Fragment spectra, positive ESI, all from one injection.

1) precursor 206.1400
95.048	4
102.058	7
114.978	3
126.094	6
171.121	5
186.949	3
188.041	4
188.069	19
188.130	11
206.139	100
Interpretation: Composition C9H20NO4+; not identified further. A better scan would help confirm this. Eluted at 94 s.

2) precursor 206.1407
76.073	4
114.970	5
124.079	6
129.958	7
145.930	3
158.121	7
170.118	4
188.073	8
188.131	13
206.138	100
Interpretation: Ion formula probably C9H20NO4+. A better scan would help confirm this. Eluted at 95 s.

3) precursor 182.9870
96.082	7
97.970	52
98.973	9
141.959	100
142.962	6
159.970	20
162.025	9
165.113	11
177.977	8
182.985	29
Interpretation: Probably not a sample metabolite as such: iron adduct ion, FeC5H7N2O2+. (p = 0.70). Eluted at 95 s.

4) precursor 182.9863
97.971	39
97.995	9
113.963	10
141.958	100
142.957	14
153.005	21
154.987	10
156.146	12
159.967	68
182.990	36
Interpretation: Likely inorganic or metal-containing ion. (p = 0.80). Eluted at 98 s.

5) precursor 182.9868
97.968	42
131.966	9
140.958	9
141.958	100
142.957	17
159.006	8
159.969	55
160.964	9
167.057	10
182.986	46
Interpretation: Likely inorganic or metal-containing ion. (p = 0.80). Eluted at 99 s.

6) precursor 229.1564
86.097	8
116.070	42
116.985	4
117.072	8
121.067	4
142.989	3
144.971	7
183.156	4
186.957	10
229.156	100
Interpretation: Likely formula C11H20N2O3 ([M+H]+, ion C11H21N2O3+). Class: Carboxylic acids and derivatives. A better scan would help confirm this. (p = 0.88). Eluted at 101 s.
Peak assignments: 86.097: C5H12N+; 116.070: C5H10NO2+; 229.156: C11H21N2O3+ (precursor)
Candidates for C11H20N2O3 [M+H]+, with the chance of each: H-Ile-Pro-OH, CCC(C)C(N)C(=O)N1CCCC1C(=O)O (0.16); Leucylproline, CC(C)CC(N)C(=O)N1CCCC1C(=O)O (0.11); something else (0.73)

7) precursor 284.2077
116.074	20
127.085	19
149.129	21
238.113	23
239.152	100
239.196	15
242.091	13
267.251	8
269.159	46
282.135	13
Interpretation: Ion formula probably C12H30NO6+. A better scan would help confirm this. Much of the strong signal is not assigned to this ion. Eluted at 101 s.

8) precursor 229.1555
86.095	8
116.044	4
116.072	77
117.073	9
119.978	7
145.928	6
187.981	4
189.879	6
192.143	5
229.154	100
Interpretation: Likely formula C11H20N2O3 ([M+H]+, ion C11H21N2O3+). A better scan would help confirm this. (p = 0.93). Eluted at 103 s.
Peak assignments: 86.095: C5H12N+; 116.072: C5H10NO2+; 229.154: C11H21N2O3+ (precursor)
Candidates for C11H20N2O3 [M+H]+, with the chance of each: H-Ile-Pro-OH, CCC(C)C(N)C(=O)N1CCCC1C(=O)O (0.17); Leucylproline, CC(C)CC(N)C(=O)N1CCCC1C(=O)O (0.13); something else (0.70)

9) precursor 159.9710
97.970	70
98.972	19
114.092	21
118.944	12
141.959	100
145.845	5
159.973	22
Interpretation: Ion formula probably C4H2NO4S+. A better scan would help confirm this. (p = 0.77). Eluted at 105 s.
Peak assignments: 97.970: C3NOS+; 141.959: C4NO3S+

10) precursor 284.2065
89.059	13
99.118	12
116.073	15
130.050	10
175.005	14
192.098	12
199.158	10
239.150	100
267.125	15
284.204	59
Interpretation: Likely formula C12H26O6 ([M+NH4]+, ion C12H30NO6+). A better scan would help confirm this. (p = 0.86). Eluted at 109 s.
Peak assignments: 89.059: C4H9O2+; 99.118: C7H15+; 239.150: C10H23O6+; 284.204: C12H30NO6+ (precursor)
Candidates for C12H26O6 [M+NH4]+, with the chance of each: 3,6,9,12,15-Pentaoxaheptadecan-1-ol, CCOCCOCCOCCOCCOCCO (0.49); something else (0.51)

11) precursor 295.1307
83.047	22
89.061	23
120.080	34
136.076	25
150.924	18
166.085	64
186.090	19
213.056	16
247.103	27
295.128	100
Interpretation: [M+H]+ of C14H18N2O5; best candidate, uncertain: Glutamylphenylalanine, NC(CCC(=O)NC(Cc1ccccc1)C(=O)O)C(=O)O. (p = 0.56). Eluted at 111 s.
Peak assignments: 89.061: C4H9O2+; 120.080: C8H10N+; 136.076: C8H10NO+; 166.085: C9H12NO2+; 186.090: C12H12NO+; 213.056: C13H9O3+; 295.128: C14H19N2O5+ (precursor)
Candidates for C14H18N2O5 [M+H]+, with the chance of each: Glutamylphenylalanine, NC(CCC(=O)NC(Cc1ccccc1)C(=O)O)C(=O)O (0.56); something else (0.44)

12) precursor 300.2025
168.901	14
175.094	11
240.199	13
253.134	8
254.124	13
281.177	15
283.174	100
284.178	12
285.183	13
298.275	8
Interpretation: Likely Hexaethylene glycol, OCCOCCOCCOCCOCCOCCO (C12H26O7, [M+NH4]+). Class: Organooxygen compounds. A better scan would help confirm this. (p = 0.82). Eluted at 114 s.
Peak assignments: 283.174: C12H27O7+
Candidates for C12H26O7 [M+NH4]+, with the chance of each: Hexaethylene glycol, OCCOCCOCCOCCOCCOCCO (0.82); something else (0.18)

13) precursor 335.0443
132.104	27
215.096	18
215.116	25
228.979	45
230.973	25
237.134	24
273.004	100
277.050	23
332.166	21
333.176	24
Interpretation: Likely 3,5-bis(2-hydroxyethoxycarbonyl)benzenesulfonic acid, O=C(OCCO)c1cc(C(=O)OCCO)cc(S(=O)(=O)O)c1 (C12H14O9S, [M+H]+). Eluted at 115 s.

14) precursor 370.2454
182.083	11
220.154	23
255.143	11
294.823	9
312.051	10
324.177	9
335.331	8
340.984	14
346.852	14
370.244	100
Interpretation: Ion formula probably C16H36NO8+. A better scan would help confirm this. Eluted at 115 s.

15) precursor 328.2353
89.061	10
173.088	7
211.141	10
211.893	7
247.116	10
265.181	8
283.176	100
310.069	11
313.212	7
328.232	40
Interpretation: Ion formula probably C14H34NO7+. A better scan would help confirm this. (p = 0.58). Eluted at 119 s.
Peak assignments: 89.061: C4H9O2+; 283.176: C12H27O7+; 328.232: C14H34NO7+ (precursor)
Candidates for C14H30O7 [M+NH4]+, with the chance of each: CCOCCOCCOCCOCCOCCOCCO (0.33); something else (0.67)

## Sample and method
Sample origin: Homo sapiens
Acquired on: maXis
Preparation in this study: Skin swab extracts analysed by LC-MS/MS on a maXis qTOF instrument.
Run details: material: skin swab extract
Study: skin swabs
